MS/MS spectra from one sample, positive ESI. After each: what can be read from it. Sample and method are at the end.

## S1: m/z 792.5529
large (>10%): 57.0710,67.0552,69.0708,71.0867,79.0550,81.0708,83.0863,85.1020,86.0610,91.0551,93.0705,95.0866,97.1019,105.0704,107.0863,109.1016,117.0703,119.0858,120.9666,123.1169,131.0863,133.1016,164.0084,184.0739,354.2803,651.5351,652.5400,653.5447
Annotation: Neutral losses: C2H8NO4P to 651.5351. Fragments: 184.0739 C5H15NO4P+, 95.0866 C7H11+, 71.0867 C5H11+. Ion formula C45H79NO8P+; adduct and structure open. Likely class: Glycerophospholipids. (p = 0.99). RT 12.2 min.

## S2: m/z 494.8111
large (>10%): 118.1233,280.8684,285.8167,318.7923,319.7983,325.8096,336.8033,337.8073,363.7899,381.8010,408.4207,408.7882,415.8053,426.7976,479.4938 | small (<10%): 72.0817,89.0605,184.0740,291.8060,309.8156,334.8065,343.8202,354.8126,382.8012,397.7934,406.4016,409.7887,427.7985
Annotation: Reads as inorganic or metal-containing ion. (p = 0.80). RT 12.3 min.

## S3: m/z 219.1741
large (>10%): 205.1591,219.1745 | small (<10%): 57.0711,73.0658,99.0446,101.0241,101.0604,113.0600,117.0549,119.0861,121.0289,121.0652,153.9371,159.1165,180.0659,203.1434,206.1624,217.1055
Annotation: Main product ions: 205.1591 C14H21O+, 203.1434 C14H19O+, 121.0652 C8H9O+, 73.0658 C4H9O+. Tentative composition C15H23O+. (p = 0.83). RT 11.9 min.

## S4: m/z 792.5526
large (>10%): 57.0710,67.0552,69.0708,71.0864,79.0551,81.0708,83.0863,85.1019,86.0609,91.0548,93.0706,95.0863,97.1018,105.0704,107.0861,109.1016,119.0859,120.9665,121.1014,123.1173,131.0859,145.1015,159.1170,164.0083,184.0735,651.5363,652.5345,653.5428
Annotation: Neutral losses: C2H8NO4P to 651.5363. Main product ions: 184.0735 C5H15NO4P+, 95.0863 C7H11+, 91.0548 C7H7+, 81.0708 C6H9+, 71.0864 C5H11+, 57.0710 C4H9+. Tentative composition C45H79NO8P+. Likely class: Glycerophospholipids. (p = 0.85). RT 11.9 min.

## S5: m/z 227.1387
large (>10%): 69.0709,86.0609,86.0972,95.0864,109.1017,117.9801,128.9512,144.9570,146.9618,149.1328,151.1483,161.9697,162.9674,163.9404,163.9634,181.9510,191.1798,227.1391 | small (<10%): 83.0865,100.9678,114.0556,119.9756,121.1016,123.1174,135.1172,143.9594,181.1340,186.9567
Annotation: Neutral losses: CH2O2 to 181.1340. Assigned ions: 109.1017 C8H13+, 86.0972 C5H12N+. Likely formula C11H18N2O3 ([M+H]+, ion C11H19N2O3+). RT 11.9 min.

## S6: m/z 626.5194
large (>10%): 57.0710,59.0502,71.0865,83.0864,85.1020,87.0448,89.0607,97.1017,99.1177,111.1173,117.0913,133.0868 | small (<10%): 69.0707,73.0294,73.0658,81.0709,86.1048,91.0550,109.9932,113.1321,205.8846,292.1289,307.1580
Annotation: Main product ions: 85.1020 C6H13+, 71.0865 C5H11+, 57.0710 C4H9+. Likely formula C33H68O9 ([M+NH4]+, ion C33H72NO9+). Likely class: Organooxygen compounds. (p = 0.94). RT 12.1 min.
Chance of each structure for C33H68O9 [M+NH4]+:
- CCCCCCCCCCCCCCCCCOCCOCCOCCOCCOCCOCCOCCOCCO: 18%
- CCCCCCCCCCCCCCCOCC(C)OCC(C)OCCOCCOCCOCCOCCOCCO: 9%
- CCCCCCCCCCCCOCC(C)OCC(C)OCC(C)OCC(C)OCC(C)OCCOCCOCCO: 6%
- not listed: 67%

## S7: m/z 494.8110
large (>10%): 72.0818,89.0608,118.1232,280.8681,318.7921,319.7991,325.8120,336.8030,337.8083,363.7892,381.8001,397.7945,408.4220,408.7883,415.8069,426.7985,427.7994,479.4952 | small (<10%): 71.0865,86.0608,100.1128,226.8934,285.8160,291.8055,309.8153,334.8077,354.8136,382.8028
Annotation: Reads as inorganic or metal-containing ion. (p = 0.80). RT 11.9 min.

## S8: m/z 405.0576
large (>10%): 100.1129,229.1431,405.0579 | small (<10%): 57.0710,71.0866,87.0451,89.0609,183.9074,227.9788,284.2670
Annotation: Tentative composition C20H14NaO8+. A better scan would help confirm this. Much of the strong signal is not assigned to this ion. RT 12.0 min.

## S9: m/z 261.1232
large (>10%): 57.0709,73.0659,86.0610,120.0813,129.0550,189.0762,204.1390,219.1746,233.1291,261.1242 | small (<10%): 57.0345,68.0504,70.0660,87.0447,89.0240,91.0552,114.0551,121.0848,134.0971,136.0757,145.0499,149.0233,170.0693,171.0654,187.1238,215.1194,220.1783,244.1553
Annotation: Neutral losses: CO to 233.1291. Fragments: 233.1291 C13H17N2O2+, 129.0550 C6H9O3+, 120.0813 C8H10N+, 86.0610 C4H8NO+, 73.0659 C4H9O+, 57.0709 C4H9+. Tentative composition C14H17N2O3+. Likely class: Carboxylic acids and derivatives. (p = 0.81). RT 12.2 min.

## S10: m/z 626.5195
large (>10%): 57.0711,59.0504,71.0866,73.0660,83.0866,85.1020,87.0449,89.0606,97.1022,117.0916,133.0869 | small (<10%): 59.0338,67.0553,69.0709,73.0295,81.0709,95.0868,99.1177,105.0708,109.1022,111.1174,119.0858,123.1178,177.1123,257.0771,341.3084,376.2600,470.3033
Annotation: Likely formula C33H68O9 ([M+NH4]+, ion C33H72NO9+). Likely class: Organooxygen compounds. (p = 0.95). RT 12.3 min.
Chance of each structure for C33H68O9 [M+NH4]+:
- CCCCCCCCCCCCCCCCCOCCOCCOCCOCCOCCOCCOCCOCCO: 18%
- CCCCCCCCCCCCCCCOCC(C)OCC(C)OCCOCCOCCOCCOCCOCCO: 9%
- CCCCCCCCCCCCOCC(C)OCC(C)OCC(C)OCC(C)OCC(C)OCCOCCOCCO: 6%
- not listed: 67%

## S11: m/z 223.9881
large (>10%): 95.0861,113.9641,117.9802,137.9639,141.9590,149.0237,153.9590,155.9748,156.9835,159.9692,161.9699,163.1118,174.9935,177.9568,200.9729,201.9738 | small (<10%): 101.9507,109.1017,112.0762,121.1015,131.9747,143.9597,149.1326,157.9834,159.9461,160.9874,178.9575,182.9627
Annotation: Reads as inorganic or metal-containing ion. (p = 0.80). RT 12.1 min.

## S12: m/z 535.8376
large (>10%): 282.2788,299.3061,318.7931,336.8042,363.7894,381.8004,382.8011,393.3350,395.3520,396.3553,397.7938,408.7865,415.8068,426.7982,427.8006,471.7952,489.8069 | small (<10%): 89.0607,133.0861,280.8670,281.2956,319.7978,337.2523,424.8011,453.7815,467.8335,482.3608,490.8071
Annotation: Reads as inorganic or metal-containing ion. (p = 0.80). RT 11.9 min.

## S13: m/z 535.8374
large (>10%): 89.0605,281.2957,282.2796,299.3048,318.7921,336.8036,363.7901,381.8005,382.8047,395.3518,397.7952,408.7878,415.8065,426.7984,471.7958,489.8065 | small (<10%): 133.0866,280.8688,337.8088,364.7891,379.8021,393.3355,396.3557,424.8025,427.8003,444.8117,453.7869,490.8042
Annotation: Reads as inorganic or metal-containing ion. (p = 0.80). RT 12.3 min.

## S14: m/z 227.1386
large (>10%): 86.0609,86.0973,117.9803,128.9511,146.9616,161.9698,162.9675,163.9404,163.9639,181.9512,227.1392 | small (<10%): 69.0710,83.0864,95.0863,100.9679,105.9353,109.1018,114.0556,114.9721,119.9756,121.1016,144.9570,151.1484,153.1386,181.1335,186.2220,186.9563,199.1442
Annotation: Neutral losses: CO to 199.1442, CH2O2 to 181.1335. Fragment formulas: 199.1442 C10H19N2O2+, 86.0973 C5H12N+, 86.0609 C4H8NO+. Likely formula C11H18N2O3 ([M+H]+, ion C11H19N2O3+). Much of the strong signal is not assigned to this ion. RT 12.2 min.

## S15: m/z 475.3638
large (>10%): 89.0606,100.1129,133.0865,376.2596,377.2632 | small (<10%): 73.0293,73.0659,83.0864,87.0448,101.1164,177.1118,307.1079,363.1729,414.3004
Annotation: By mass alone: 133.0865 C6H13O3+, 100.1129 C6H14N+, 89.0606 C4H9O2+, 87.0448 C4H7O2+. RT 12.2 min.

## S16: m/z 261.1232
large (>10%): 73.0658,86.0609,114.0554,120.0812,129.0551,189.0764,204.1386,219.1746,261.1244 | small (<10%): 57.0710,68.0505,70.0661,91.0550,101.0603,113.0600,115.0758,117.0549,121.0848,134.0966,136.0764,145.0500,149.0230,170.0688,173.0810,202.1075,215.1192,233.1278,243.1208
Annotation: Assigned ions: 120.0812 C8H10N+, 114.0554 C5H8NO2+, 86.0609 C4H8NO+, 73.0658 C4H9O+. Tentatively cyclo(Phe-4-Hyp), O=C1C(Cc2ccccc2)N=C(O)C2CC(O)CN12 or a related isomer (C14H16N2O3, [M+H]+). Likely class: Carboxylic acids and derivatives. (p = 0.56). RT 12.0 min.
Chance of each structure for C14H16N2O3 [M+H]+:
- cyclo(Phe-4-Hyp), O=C1C(Cc2ccccc2)N=C(O)C2CC(O)CN12: 17%
- cyclo(-L-Phe-D-6-Hyp), O=C1C(Cc2ccccc2)N=C(O)C2(O)CCCN12: 7%
- not listed: 76%

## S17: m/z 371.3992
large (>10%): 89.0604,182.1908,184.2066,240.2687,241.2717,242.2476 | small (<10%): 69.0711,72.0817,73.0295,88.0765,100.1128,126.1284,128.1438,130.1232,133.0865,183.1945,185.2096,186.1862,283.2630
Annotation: Assigned ions: 242.2476 C15H32NO+, 240.2687 C16H34N+, 184.2066 C12H26N+, 182.1908 C12H24N+. Likely formula C23H50N2O ([M+H]+, ion C23H51N2O+). (p = 0.75). RT 12.2 min.

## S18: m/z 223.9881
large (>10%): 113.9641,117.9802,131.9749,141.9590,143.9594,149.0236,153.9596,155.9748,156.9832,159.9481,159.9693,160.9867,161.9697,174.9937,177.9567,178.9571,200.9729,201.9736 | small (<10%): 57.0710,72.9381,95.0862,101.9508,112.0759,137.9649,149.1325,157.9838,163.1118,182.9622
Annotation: Reads as inorganic or metal-containing ion. (p = 0.80). RT 12.2 min.

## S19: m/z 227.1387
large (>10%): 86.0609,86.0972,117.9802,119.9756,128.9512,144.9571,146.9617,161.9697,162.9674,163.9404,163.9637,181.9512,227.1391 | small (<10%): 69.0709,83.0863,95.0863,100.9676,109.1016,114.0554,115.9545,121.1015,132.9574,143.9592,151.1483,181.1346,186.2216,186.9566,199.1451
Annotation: Neutral losses: CH2O2 to 181.1346. Fragments: 109.1016 C8H13+, 86.0972 C5H12N+, 86.0609 C4H8NO+. Likely formula C11H18N2O3 ([M+H]+, ion C11H19N2O3+). Much of the strong signal is not assigned to this ion. RT 12.0 min.

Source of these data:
Acquired on: Q Exactive
Study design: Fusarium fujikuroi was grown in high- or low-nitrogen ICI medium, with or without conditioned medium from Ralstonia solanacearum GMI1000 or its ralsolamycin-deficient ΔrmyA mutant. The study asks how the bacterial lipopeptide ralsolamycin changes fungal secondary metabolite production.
Run type: blank
Study: Fusarium
